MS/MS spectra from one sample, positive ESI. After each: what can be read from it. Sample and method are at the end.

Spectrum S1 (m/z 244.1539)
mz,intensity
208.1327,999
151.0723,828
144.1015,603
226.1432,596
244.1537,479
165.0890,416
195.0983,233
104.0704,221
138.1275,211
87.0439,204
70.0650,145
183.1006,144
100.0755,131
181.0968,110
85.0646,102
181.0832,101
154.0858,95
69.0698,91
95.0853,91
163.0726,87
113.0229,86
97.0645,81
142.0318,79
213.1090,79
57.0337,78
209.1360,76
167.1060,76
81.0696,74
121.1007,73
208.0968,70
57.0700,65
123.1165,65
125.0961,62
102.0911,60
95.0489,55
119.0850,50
Best ion formula, uncertain: C12H22NO4+. It comes off at 0.5 min.
Assigned peaks: 244.1537 = C12H22NO4+ (precursor) | 226.1432 = C12H20NO3+ | 208.1327 = C12H18NO2+ | 183.1006 = C10H15O3+ | 167.1060 = C10H15O2+ | 154.0858 = C8H12NO2+ | 144.1015 = C7H14NO2+ | 138.1275 = C9H16N+ | 125.0961 = C8H13O+ | 123.1165 = C9H15+ | 119.0850 = C9H11+ | 113.0229 = C5H5O3+ | 104.0704 = C4H10NO2+ | 102.0911 = C5H12NO+ | 100.0755 = C5H10NO+ | 97.0645 = C6H9O+ | 95.0853 = C7H11+ | 95.0489 = C6H7O+ | 87.0439 = C4H7O2+ | 85.0646 = C5H9O+ | 81.0696 = C6H9+ | 70.0650 = C4H8N+ | 69.0698 = C5H9+ | 57.0700 = C4H9+ | 57.0337 = C3H5O+

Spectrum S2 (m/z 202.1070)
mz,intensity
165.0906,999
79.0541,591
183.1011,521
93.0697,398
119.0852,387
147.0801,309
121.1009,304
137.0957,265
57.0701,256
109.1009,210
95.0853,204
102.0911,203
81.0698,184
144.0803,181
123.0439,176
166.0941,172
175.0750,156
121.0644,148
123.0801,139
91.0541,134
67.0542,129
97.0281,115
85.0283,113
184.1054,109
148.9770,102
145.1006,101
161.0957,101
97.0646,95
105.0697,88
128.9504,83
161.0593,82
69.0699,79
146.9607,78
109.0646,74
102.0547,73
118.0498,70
Best ion formula, uncertain: C9H16NO4+. It comes off at 0.2 min.

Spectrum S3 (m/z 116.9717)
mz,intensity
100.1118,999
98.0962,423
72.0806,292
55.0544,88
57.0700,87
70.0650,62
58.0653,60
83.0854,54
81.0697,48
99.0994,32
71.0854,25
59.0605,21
No confident match or formula. It comes off at 0.2 min.

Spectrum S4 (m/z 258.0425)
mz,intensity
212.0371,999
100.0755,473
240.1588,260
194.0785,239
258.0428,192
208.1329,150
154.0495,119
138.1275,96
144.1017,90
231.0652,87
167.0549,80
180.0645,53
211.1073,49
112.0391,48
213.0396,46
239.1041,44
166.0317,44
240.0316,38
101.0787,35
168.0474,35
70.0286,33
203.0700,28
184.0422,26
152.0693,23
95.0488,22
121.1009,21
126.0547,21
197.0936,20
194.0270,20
Best ion formula, uncertain: C10H12NO5S+. It comes off at 0.6 min.

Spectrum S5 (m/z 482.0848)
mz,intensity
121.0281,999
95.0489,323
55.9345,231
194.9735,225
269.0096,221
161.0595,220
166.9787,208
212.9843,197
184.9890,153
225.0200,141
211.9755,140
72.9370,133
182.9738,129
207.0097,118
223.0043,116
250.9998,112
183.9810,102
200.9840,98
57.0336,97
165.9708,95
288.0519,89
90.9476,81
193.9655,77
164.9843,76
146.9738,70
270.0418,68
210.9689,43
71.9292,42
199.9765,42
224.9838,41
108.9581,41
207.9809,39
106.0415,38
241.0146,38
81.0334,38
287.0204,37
Reads as metal adduct ion. It comes off at 0.5 min.

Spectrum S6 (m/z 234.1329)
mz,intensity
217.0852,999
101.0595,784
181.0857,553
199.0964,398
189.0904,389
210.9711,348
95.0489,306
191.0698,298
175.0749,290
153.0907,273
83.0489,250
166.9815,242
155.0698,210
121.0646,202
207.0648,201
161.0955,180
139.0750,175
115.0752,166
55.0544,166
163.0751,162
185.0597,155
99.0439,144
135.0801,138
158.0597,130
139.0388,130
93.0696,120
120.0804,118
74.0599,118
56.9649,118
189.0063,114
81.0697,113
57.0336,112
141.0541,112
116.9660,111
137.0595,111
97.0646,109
Ion C10H20NO5+, likely [M+NH4]+ of C10H16O5; structure open. It comes off at 0.7 min.
Assigned peaks: 199.0964 = C10H15O4+ | 181.0857 = C10H13O3+ | 163.0751 = C10H11O2+ | 155.0698 = C8H11O3+ | 153.0907 = C9H13O2+ | 141.0541 = C7H9O3+ | 139.0750 = C8H11O2+ | 139.0388 = C7H7O3+ | 137.0595 = C8H9O2+ | 135.0801 = C9H11O+ | 121.0646 = C8H9O+ | 115.0752 = C6H11O2+ | 101.0595 = C5H9O2+ | 99.0439 = C5H7O2+ | 97.0646 = C6H9O+ | 95.0489 = C6H7O+ | 93.0696 = C7H9+ | 83.0489 = C5H7O+ | 81.0697 = C6H9+ | 57.0336 = C3H5O+ | 55.0544 = C4H7+

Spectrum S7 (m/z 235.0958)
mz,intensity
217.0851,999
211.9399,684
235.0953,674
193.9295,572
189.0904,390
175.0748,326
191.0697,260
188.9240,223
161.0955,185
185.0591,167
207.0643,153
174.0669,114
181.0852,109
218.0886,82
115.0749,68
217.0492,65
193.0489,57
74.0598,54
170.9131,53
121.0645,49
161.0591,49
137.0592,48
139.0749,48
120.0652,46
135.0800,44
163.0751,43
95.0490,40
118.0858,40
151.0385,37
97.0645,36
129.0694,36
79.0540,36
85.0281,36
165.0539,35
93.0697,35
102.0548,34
Ion C13H15O4+, likely [M+H]+ of C13H14O4; structure open. It comes off at 0.3 min.
Assigned peaks: 235.0953 = C13H15O4+ (precursor) | 217.0851 = C13H13O3+ | 207.0643 = C11H11O4+ | 193.0489 = C10H9O4+ | 191.0697 = C11H11O3+ | 189.0904 = C12H13O2+ | 185.0591 = C12H9O2+ | 181.0852 = C10H13O3+ | 175.0748 = C11H11O2+ | 174.0669 = C11H10O2+• | 163.0751 = C10H11O2+ | 161.0955 = C11H13O+ | 161.0591 = C10H9O2+ | 139.0749 = C8H11O2+ | 137.0592 = C8H9O2+ | 135.0800 = C9H11O+ | 121.0645 = C8H9O+ | 115.0749 = C6H11O2+ | 95.0490 = C6H7O+

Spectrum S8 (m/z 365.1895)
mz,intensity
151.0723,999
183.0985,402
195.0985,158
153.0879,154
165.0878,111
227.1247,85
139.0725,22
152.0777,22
No confident match or formula. It comes off at 0.5 min.

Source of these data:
Organism or sample type: Alternaria
MS platform: Q Exactive
Extract: ethyl acetate
Time: 3 weeks
Material: fungal culture extract
Method: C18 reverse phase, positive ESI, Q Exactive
Study: Chemical and Genetic Fungal Diversity
Tags: LCMS, ALTERNARIA
